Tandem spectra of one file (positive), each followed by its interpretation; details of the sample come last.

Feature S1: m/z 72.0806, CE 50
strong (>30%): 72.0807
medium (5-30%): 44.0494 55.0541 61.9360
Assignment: Ion C4H10N+, likely [M+H]+ of C4H9N; structure open. Confidence 0.77. Observed at 70 s.
Peak formulas, by exact mass: 44.0494 C2H6N+; 55.0541 C4H7+; 72.0807 C4H10N+ precursor
Possible structures for C4H9N [M+H]+ (probability): Pyrrolidine, C1CCNC1: 0.13; not listed: 0.87

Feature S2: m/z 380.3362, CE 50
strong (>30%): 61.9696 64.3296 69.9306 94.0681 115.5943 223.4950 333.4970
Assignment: Tentative composition C20H46NO5+. This ion alone may not settle the call. Much of the strong signal is not assigned to this ion. Observed at 70 s.

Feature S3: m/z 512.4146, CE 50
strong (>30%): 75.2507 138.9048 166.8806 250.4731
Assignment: Tentative composition C26H58NO8+. This scan alone may not settle the call. Much of the strong signal is not assigned to this ion. Observed at 70 s.

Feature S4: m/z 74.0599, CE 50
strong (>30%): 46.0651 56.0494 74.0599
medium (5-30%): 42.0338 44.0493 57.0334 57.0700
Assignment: Ion C3H8NO+, likely [M+H]+ of C3H7NO; structure open. Confidence 0.95. The spectrum may be mixed. Observed at 71 s.
Peak formulas, by exact mass: 42.0338 C2H4N+; 44.0493 C2H6N+; 46.0651 C2H8N+; 56.0494 C3H6N+; 57.0334 C3H5O+; 74.0599 C3H8NO+ precursor
Possible structures for C3H7NO [M+H]+ (probability): Dimethylformamide, CN(C)C=O: 0.49; N-Methylacetamide, CNC(C)=O: 0.11; not listed: 0.40

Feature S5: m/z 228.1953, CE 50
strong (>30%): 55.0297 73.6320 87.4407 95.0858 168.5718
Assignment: Ion formula C13H26NO2+; adduct and structure open. This scan alone may not settle the call. Much of the strong signal is not assigned to this ion. Observed at 71 s.

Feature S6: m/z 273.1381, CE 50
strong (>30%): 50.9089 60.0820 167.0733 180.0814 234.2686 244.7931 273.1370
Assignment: Tentative composition C19H17N2+. This scan alone may not settle the call. Confidence 0.87. Observed at 71 s.
Peak formulas, by exact mass: 167.0733 C12H9N+•; 180.0814 C13H10N+; 273.1370 C19H17N2+ precursor
Possible structures for C19H16N2 [M+H]+ (probability): N,N'-diphenylbenzenecarboximidamide, c1ccc(N=C(Nc2ccccc2)c2ccccc2)cc1: 0.20; not listed: 0.80

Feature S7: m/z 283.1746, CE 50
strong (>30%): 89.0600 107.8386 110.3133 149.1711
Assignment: Ion formula C12H27O7+; adduct and structure open. This scan alone may not settle the call. Observed at 71 s.

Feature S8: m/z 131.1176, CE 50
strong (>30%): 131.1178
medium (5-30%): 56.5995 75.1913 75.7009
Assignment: Ion formula C6H15N2O+; adduct and structure open. This scan alone may not settle the call. The spectrum may be mixed. Observed at 71 s.

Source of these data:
Instrument: Thermo Orbitrap Exploris 240
Run type: blank
Title: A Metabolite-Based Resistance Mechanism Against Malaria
